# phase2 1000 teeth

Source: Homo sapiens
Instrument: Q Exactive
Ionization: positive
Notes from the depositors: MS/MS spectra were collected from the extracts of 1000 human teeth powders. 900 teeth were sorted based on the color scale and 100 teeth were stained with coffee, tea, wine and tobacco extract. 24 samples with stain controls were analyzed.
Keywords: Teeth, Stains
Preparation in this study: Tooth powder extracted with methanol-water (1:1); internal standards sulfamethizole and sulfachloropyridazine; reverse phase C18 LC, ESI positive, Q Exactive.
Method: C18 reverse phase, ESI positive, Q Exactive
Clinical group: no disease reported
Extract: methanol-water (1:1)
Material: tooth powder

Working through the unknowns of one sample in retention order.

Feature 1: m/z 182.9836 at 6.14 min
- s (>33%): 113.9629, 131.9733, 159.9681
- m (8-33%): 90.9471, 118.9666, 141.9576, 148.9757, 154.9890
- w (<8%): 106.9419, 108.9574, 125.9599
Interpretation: Reads as inorganic or metal-containing ion.

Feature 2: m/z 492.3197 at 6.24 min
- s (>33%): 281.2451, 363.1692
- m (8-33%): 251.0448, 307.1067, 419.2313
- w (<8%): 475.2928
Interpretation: Likely formula C28H43O4P ([M+NH4]+, ion C28H47NO4P+).

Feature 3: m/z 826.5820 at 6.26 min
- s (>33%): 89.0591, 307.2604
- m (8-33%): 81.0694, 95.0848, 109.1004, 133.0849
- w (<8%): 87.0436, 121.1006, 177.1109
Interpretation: Likely formula C42H80O14 ([M+NH4]+, ion C42H84NO14+).
Assigned peaks: 81.0694 C6H9+ | 87.0436 C4H7O2+ | 89.0591 C4H9O2+ | 95.0848 C7H11+ | 109.1004 C8H13+ | 121.1006 C9H13+ | 133.0849 C6H13O3+ | 177.1109 C8H17O4+ | 307.2604 C20H35O2+
Ranked candidates for C42H80O14 [M+NH4]+: CCCCCC=CCC=CCCCCCCCC(=O)OCCOCCOCCOCCOCCOCCOCCOCCOCCOCCOCCOCCO (in silico), p=0.18 | other, p=0.82

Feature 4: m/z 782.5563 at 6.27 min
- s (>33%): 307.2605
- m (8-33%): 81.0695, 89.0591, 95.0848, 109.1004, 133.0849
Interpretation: Likely formula C40H76O13 ([M+NH4]+, ion C40H80NO13+).
Assigned peaks: 81.0695 C6H9+ | 89.0591 C4H9O2+ | 95.0848 C7H11+ | 109.1004 C8H13+ | 133.0849 C6H13O3+ | 307.2605 C20H35O2+
Ranked candidates for C40H76O13 [M+NH4]+: CCCCCC=CCC=CCCCCCCCC(=O)OCCOCCOCCOCCOCCOCCOCCOCCOCCOCCOCCO (in silico), p=0.20 | other, p=0.80

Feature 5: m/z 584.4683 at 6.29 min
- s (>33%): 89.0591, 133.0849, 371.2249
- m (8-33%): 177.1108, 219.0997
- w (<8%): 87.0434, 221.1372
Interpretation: Tentatively CCCCCCCCCCCCCCOCCOCCOCCOCCOCCOCCOCCOCCO or a related isomer (C30H62O9, [M+NH4]+). Class: Organooxygen compounds.
Assigned peaks: 87.0434 C4H7O2+ | 89.0591 C4H9O2+ | 133.0849 C6H13O3+ | 177.1108 C8H17O4+ | 219.0997 C13H15O3+ | 221.1372 C10H21O5+ | 371.2249 C16H35O9+
Ranked candidates for C30H62O9 [M+NH4]+: CCCCCCCCCCCCCCOCCOCCOCCOCCOCCOCCOCCOCCO, p=0.60 | other, p=0.40

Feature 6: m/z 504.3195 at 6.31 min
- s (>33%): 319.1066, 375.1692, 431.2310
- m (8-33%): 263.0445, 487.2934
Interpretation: [M+NH4]+ of C29H43O4P; best candidate, uncertain: CC(C)(C)c1cc2c(c(C(C)(C)C)c1)OP(=O)(O)Oc1c(cc(C(C)(C)C)cc1C(C)(C)C)C2.
Assigned peaks: 263.0445 C13H12O4P+ | 319.1066 C17H20O4P+ | 375.1692 C21H28O4P+ | 431.2310 C25H36O4P+ | 487.2934 C29H44O4P+
Ranked candidates for C29H43O4P [M+NH4]+: CC(C)(C)c1cc2c(c(C(C)(C)C)c1)OP(=O)(O)Oc1c(cc(C(C)(C)C)cc1C(C)(C)C)C2, p=0.63 | other, p=0.37

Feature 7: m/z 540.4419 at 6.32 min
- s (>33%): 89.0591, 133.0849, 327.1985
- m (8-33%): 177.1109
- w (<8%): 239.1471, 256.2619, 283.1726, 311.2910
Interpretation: Tentatively CCCCCCCCCCCCCCOCCOCCOCCOCCOCCOCCOCCO or a related isomer (C28H58O8, [M+NH4]+). Class: Organooxygen compounds.
Assigned peaks: 239.1471 C10H23O6+ | 256.2619 C16H34NO+ | 283.1726 C12H27O7+ | 327.1985 C14H31O8+
Ranked candidates for C28H58O8 [M+NH4]+: CCCCCCCCCCCCCCOCCOCCOCCOCCOCCOCCOCCO, p=0.61 | other, p=0.39

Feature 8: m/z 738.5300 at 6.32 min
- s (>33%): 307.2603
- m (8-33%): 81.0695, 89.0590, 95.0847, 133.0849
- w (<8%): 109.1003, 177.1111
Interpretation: Likely CCCCCC=CCC=CCCCCCCCC(=O)OCCOCCOCCOCCOCCOCCOCCOCCOCCOCCO or a close isomer (C38H72O12, [M+NH4]+). Class: Fatty Acyls.
Assigned peaks: 81.0695 C6H9+ | 89.0590 C4H9O2+ | 95.0847 C7H11+ | 109.1003 C8H13+ | 133.0849 C6H13O3+ | 177.1111 C8H17O4+ | 307.2603 C20H35O2+
Ranked candidates for C38H72O12 [M+NH4]+: CCCCCC=CCC=CCCCCCCCC(=O)OCCOCCOCCOCCOCCOCCOCCOCCOCCOCCO, p=0.71 | other, p=0.29

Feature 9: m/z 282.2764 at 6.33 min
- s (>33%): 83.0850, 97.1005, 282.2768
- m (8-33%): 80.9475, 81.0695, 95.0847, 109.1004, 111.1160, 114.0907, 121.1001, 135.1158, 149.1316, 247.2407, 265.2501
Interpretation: Tentatively the lipid FA 18:1 amide (C18H35NO, [M+H]+).
Assigned peaks: 81.0695 C6H9+ | 83.0850 C6H11+ | 95.0847 C7H11+ | 97.1005 C7H13+ | 109.1004 C8H13+ | 111.1160 C8H15+ | 114.0907 C6H12NO+ | 121.1001 C9H13+ | 135.1158 C10H15+ | 149.1316 C11H17+ | 247.2407 C18H31+ | 265.2501 C18H33O+ | 282.2768 C18H36NO+ precursor

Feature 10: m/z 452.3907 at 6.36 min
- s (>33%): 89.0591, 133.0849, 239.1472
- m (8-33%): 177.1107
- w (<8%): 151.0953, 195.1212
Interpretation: Likely CCCCCCCCCCCCCCOCCOCCOCCOCCOCCO or a close isomer (C24H50O6, [M+NH4]+). Class: Organooxygen compounds.
Assigned peaks: 151.0953 C6H15O4+ | 195.1212 C8H19O5+ | 239.1472 C10H23O6+
Ranked candidates for C24H50O6 [M+NH4]+: CCCCCCCCCCCCCCOCCOCCOCCOCCOCCO, p=0.75 | other, p=0.25

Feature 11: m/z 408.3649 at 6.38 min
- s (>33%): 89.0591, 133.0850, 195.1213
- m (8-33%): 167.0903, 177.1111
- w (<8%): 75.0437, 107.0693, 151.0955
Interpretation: Tentatively 2-[2-[2-(2-tetradecoxyethoxy)ethoxy]ethoxy]ethanol, CCCCCCCCCCCCCCOCCOCCOCCOCCO or a related isomer (C22H46O5, [M+NH4]+). Class: Organooxygen compounds. A better scan would help confirm this.
Assigned peaks: 75.0437 C3H7O2+ | 107.0693 C4H11O3+ | 151.0955 C6H15O4+ | 167.0903 C6H15O5+ | 195.1213 C8H19O5+
Ranked candidates for C22H46O5 [M+NH4]+: 2-[2-[2-(2-tetradecoxyethoxy)ethoxy]ethoxy]ethanol, CCCCCCCCCCCCCCOCCOCCOCCOCCO, p=0.59 | other, p=0.41

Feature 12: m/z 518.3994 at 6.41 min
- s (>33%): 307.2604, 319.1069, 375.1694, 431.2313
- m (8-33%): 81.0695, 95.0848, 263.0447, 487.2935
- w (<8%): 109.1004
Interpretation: Ion formula probably C26H57NNaO7+. This ion alone may not settle the call. Some main peaks are unassigned, so the spectrum may be mixed.

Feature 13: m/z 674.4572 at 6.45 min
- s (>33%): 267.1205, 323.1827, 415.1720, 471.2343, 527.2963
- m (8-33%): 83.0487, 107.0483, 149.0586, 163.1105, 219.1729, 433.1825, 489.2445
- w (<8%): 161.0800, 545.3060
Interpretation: [M+NH4]+ of C39H60O8, probably CC(C)(C)c1cc(CCC(=O)OCC(CO)(CO)COC(=O)CCc2cc(C(C)(C)C)c(O)c(C(C)(C)C)c2)cc(C(C)(C)C)c1O. Class: Benzene and substituted derivatives.
Assigned peaks: 83.0487 C5H7O+ | 107.0483 C7H7O+ hydroxybenzyl | 149.0586 C9H9O2+ | 161.0800 C7H13O4+ | 163.1105 C11H15O+ | 219.1729 C15H23O+ | 267.1205 C14H19O5+ | 323.1827 C18H27O5+ | 433.1825 C23H29O8+ | 489.2445 C27H37O8+ | 545.3060 C31H45O8+
Ranked candidates for C39H60O8 [M+NH4]+: CC(C)(C)c1cc(CCC(=O)OCC(CO)(CO)COC(=O)CCc2cc(C(C)(C)C)c(O)c(C(C)(C)C)c2)cc(C(C)(C)C)c1O, p=0.77 | other, p=0.23

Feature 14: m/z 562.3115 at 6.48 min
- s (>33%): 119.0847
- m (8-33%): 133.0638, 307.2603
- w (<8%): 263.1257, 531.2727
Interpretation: Candidate ion formulas, none certain: C34H44NO6+ (score 0.77, explains 94%). If C34H44NO6+: assigned ions: 307.2603 C20H35O2+, 263.1257 C15H19O4+, 133.0638 C9H9O+, 119.0847 C9H11+.

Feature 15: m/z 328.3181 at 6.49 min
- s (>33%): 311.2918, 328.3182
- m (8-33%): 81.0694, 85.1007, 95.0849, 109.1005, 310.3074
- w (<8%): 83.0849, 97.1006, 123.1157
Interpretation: Likely NAE 18:0, CCCCCCCCCCCCCCCCCC(=O)NCCO or a close isomer (C20H41NO2, [M+H]+). Class: Organonitrogen compounds.
Assigned peaks: 81.0694 C6H9+ | 83.0849 C6H11+ | 85.1007 C6H13+ | 95.0849 C7H11+ | 97.1006 C7H13+ | 109.1005 C8H13+ | 123.1157 C9H15+ | 310.3074 C20H40NO+ | 311.2918 C20H39O2+ | 328.3182 C20H42NO2+ precursor
Ranked candidates for C20H41NO2 [M+H]+: NAE 18:0, CCCCCCCCCCCCCCCCCC(=O)NCCO, p=0.82 | other, p=0.18

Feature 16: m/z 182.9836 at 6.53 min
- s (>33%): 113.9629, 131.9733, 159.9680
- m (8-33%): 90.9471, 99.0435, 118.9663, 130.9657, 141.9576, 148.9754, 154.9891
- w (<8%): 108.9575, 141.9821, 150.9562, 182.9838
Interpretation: Reads as inorganic or metal-containing ion.

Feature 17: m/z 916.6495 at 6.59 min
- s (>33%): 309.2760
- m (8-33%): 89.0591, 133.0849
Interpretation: Likely CCCCCCCCC=CCCCCCCCC(=O)OCCOCCOCCOCCOCCOCCOCCOCCOCCOCCOCCOCCOCCOCCO or a close isomer (C46H90O16, [M+NH4]+).
Assigned peaks: 89.0591 C4H9O2+ | 133.0849 C6H13O3+ | 309.2760 C20H37O2+
Ranked candidates for C46H90O16 [M+NH4]+: CCCCCCCCC=CCCCCCCCC(=O)OCCOCCOCCOCCOCCOCCOCCOCCOCCOCCOCCOCCOCCOCCO, p=0.75 | other, p=0.25

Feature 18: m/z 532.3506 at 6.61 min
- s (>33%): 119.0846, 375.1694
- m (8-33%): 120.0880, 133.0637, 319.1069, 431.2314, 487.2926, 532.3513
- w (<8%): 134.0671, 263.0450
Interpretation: Precursor loses C2H7N to 487.2926. Fragments with one fitting formula: 119.0846 C9H11+.

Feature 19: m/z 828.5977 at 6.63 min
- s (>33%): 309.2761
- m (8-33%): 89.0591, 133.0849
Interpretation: Tentatively CCCCCCCCC=CCCCCCCCC(=O)OCCOCCOCCOCCOCCOCCOCCOCCOCCOCCOCCOCCO or a related isomer (C42H82O14, [M+NH4]+).
Assigned peaks: 89.0591 C4H9O2+ | 133.0849 C6H13O3+ | 309.2761 C20H37O2+
Ranked candidates for C42H82O14 [M+NH4]+: CCCCCCCCC=CCCCCCCCC(=O)OCCOCCOCCOCCOCCOCCOCCOCCOCCOCCOCCOCCO, p=0.68 | other, p=0.32

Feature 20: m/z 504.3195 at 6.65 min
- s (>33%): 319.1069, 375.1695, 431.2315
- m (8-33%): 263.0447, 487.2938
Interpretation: [M+NH4]+ of C29H43O4P; best candidate, uncertain: CC(C)(C)c1cc2c(c(C(C)(C)C)c1)OP(=O)(O)Oc1c(cc(C(C)(C)C)cc1C(C)(C)C)C2.
Assigned peaks: 263.0447 C13H12O4P+ | 319.1069 C17H20O4P+ | 375.1695 C21H28O4P+ | 431.2315 C25H36O4P+ | 487.2938 C29H44O4P+
Ranked candidates for C29H43O4P [M+NH4]+: CC(C)(C)c1cc2c(c(C(C)(C)C)c1)OP(=O)(O)Oc1c(cc(C(C)(C)C)cc1C(C)(C)C)C2, p=0.63 | other, p=0.37

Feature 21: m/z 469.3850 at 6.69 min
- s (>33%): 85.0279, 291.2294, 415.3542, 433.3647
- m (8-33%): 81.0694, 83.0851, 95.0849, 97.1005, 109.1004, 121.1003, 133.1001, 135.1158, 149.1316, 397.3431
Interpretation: Ion formula probably C28H53O5+.
Assigned peaks: 81.0694 C6H9+ | 83.0851 C6H11+ | 85.0279 C4H5O2+ | 95.0849 C7H11+ | 97.1005 C7H13+ | 109.1004 C8H13+ | 121.1003 C9H13+ | 133.1001 C10H13+ | 135.1158 C10H15+ | 149.1316 C11H17+ | 397.3431 C28H45O+ | 415.3542 C28H47O2+ | 433.3647 C28H49O3+

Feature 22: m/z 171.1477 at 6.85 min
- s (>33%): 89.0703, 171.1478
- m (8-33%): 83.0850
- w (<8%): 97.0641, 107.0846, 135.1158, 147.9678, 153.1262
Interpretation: Likely formula C9H18N2O ([M+H]+, ion C9H19N2O+).
Assigned peaks: 83.0850 C6H11+ | 89.0703 C3H9N2O+ | 97.0641 C6H9O+ | 107.0846 C8H11+ | 171.1478 C9H19N2O+ precursor
Ranked candidates for C9H18N2O [M+H]+: 3-Cyclohexyl-1,1-dimethylurea, CN(C)C(=O)NC1CCCCC1, p=0.24 | 1-Cyclohexyl-3-ethylurea, CCNC(=O)NC1CCCCC1, p=0.05 | other, p=0.71

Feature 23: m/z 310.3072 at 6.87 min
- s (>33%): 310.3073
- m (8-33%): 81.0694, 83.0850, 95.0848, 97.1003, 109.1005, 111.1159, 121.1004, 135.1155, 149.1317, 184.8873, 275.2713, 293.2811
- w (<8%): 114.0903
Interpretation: Likely formula C20H39NO ([M+H]+, ion C20H40NO+).
Assigned peaks: 81.0694 C6H9+ | 83.0850 C6H11+ | 95.0848 C7H11+ | 97.1003 C7H13+ | 109.1005 C8H13+ | 111.1159 C8H15+ | 114.0903 C6H12NO+ | 121.1004 C9H13+ | 135.1155 C10H15+ | 149.1317 C11H17+ | 275.2713 C20H35+ | 293.2811 C20H37O+ | 310.3073 C20H40NO+ precursor

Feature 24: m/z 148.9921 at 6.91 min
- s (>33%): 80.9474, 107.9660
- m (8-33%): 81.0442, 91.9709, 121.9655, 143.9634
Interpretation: Reads as inorganic or metal-containing ion. A better scan would help confirm this.

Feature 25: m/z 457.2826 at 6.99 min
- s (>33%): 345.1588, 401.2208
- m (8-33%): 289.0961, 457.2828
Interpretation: Likely formula C28H41O3P ([M+H]+, ion C28H42O3P+).
Assigned peaks: 289.0961 C16H18O3P+ | 345.1588 C20H26O3P+ | 401.2208 C24H34O3P+ | 457.2828 C28H42O3P+ precursor
Ranked candidates for C28H41O3P [M+H]+: CC(C)(C)c1cc(C(C)(C)C)c2op(O)oc3c(C(C)(C)C)cc(C(C)(C)C)cc3c2c1, p=0.27 | other, p=0.73

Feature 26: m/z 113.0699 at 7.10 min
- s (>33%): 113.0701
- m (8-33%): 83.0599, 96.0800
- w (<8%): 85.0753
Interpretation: Likely formula C5H8N2O ([M+H]+, ion C5H9N2O+).
Assigned peaks: 83.0599 C4H7N2+ | 85.0753 C4H9N2+ | 113.0701 C5H9N2O+ precursor
Ranked candidates for C5H8N2O [M+H]+: (1-methylpyrazol-4-yl)methanol, Cn1cc(CO)cn1, p=0.04 | 2H-pyrimidin-1-ylmethanol, OCN1C=CC=NC1, p=0.04 | (2-methylpyrazol-3-yl)methanol, Cn1nccc1CO, p=0.04 | (4-methylpyrazol-1-yl)methanol, Cc1cnn(CO)c1, p=0.04 | other, p=0.84

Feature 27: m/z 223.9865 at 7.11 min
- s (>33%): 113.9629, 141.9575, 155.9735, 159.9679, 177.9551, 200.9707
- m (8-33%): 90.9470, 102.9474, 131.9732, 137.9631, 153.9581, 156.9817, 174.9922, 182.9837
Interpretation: Reads as inorganic or metal-containing ion.

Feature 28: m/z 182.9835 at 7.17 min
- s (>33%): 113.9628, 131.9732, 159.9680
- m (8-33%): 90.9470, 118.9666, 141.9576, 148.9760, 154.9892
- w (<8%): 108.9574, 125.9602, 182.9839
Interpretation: Reads as inorganic or metal-containing ion.

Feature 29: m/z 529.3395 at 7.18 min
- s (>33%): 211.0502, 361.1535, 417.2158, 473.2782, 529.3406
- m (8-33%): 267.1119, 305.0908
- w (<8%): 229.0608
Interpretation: Candidate ion formulas, none certain: C32H50O4P+ (score 0.46, explains 92%). Precursor loses C4H8 to 473.2782.
